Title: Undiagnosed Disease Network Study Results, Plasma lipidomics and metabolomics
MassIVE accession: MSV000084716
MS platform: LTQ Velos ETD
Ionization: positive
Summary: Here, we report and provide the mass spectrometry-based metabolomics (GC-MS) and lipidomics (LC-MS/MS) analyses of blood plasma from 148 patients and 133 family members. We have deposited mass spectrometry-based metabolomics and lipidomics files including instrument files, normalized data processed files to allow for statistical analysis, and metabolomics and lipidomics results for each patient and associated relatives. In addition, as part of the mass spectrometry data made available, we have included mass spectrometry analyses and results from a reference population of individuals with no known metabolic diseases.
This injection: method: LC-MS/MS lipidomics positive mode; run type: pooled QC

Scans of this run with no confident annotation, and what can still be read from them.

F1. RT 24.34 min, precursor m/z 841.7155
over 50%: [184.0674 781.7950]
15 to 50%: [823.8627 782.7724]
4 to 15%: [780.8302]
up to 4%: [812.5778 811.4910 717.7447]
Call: Best ion formula, uncertain: C49H98N2O6P+. A better scan would help confirm this.

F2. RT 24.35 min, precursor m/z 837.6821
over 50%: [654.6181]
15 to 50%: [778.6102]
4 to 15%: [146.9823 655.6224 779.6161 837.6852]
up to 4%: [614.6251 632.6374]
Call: Likely the lipid SM 42:1;O2 (C47H95N2O6P, [M+Na]+).
Fragment ions: 837.6852 C47H95N2NaO6P+ precursor; 778.6102 C44H86NNaO6P+ (loss of C3H9N); 146.9823 C2H5NaO4P+

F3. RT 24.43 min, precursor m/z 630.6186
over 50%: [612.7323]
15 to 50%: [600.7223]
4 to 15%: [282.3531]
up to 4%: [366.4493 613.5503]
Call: Composition C42H80NO2+; not identified further. A better scan would help confirm this. Some main peaks are unassigned, so the spectrum may be mixed.

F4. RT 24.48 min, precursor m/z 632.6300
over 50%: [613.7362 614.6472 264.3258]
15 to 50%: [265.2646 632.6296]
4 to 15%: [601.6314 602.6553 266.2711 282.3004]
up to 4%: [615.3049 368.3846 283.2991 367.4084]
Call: Composition C42H82NO2+; not identified further. A better scan would help confirm this. Some main peaks are unassigned, so the spectrum may be mixed.

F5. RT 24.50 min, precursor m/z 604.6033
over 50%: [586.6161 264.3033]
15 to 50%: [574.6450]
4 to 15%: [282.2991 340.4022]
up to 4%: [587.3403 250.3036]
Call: Composition C40H78NO2+; not identified further. A better scan would help confirm this. Some main peaks are unassigned, so the spectrum may be mixed.

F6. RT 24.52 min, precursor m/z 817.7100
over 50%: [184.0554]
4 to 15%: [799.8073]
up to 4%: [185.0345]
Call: Best ion formula, uncertain: C47H96N2O6P+. The selected precursor is its M+2 isotope peak.

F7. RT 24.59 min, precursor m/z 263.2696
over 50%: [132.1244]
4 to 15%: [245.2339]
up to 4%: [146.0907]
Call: Best ion formula, uncertain: C14H35N2O2+. A better scan would help confirm this.

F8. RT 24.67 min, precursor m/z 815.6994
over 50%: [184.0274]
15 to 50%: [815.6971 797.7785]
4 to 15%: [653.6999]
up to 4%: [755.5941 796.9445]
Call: Best ion formula, uncertain: C47H96N2O6P+.

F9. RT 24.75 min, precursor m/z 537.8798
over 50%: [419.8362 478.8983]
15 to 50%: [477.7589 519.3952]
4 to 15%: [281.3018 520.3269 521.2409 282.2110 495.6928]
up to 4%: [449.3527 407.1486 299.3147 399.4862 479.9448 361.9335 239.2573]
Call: Reads as inorganic or metal-containing ion. A better scan would help confirm this.

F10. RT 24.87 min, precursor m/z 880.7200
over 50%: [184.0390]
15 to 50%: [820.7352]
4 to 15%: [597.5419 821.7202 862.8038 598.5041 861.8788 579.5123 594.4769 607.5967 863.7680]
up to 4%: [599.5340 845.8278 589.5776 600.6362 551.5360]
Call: Likely the lipid PC O-44:4 (C52H98NO7P, [M+H]+). A better scan would help confirm this.
Fragment ions: 579.5123 C33H72O5P+; 184.0390 C11H6NO2+

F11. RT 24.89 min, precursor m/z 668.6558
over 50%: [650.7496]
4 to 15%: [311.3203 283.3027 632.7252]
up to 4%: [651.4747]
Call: Composition C42H86NO4+; not identified further. A better scan would help confirm this. Some main peaks are unassigned, so the spectrum may be mixed.

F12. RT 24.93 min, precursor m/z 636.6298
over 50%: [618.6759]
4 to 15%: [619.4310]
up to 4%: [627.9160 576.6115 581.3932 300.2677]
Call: Composition C41H82NO3+; not identified further. A better scan would help confirm this. Some main peaks are unassigned, so the spectrum may be mixed.

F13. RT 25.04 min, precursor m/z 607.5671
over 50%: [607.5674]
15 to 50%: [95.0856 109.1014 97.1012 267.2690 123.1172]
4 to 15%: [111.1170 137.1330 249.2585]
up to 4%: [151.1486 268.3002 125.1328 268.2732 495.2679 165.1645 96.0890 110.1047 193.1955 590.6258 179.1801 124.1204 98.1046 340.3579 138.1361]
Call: Composition C39H75O4+; not identified further.
Fragment ions: 607.5674 C39H75O4+ precursor; 267.2690 C18H35O+; 249.2585 C18H33+; 193.1955 C14H25+; 165.1645 C12H21+; 151.1486 C11H19+; 137.1330 C10H17+; 125.1328 C9H17+; 123.1172 C9H15+; 111.1170 C8H15+; 109.1014 C8H13+; 97.1012 C7H13+; 95.0856 C7H11+

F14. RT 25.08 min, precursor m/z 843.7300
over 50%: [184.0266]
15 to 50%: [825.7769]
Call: Composition C49H100N2O6P+; not identified further. A better scan would help confirm this.

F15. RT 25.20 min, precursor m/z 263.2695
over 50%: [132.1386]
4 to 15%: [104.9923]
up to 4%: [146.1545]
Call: Best ion formula, uncertain: C14H35N2O2+.
Fragment ions: 132.1386 C7H18NO+ (loss of C7H17NO)

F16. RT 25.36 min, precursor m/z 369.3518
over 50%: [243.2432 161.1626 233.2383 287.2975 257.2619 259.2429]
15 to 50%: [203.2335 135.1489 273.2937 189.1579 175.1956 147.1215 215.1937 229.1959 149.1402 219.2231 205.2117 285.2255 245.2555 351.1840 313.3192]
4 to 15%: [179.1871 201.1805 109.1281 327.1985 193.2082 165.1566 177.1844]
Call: Best ion formula, uncertain: C27H45+. Some main peaks are unassigned, so the spectrum may be mixed.

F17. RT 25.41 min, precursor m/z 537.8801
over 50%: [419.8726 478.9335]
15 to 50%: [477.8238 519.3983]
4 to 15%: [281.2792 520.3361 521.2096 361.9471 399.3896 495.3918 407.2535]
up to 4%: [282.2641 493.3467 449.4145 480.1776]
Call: Reads as inorganic or metal-containing ion. A better scan would help confirm this.

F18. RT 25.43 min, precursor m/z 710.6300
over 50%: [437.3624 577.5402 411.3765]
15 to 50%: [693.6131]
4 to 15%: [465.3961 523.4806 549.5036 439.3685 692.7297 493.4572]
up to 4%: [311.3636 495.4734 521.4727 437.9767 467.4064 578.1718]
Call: Likely formula C43H80O6 ([M+NH4]+, ion C43H84NO6+).

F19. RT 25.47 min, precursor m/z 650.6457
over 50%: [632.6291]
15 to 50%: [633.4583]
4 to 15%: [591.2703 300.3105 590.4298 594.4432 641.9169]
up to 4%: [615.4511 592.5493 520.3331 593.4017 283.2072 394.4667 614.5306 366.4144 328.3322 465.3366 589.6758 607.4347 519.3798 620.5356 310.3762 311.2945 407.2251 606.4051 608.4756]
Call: Best ion formula, uncertain: C42H84NO3+.
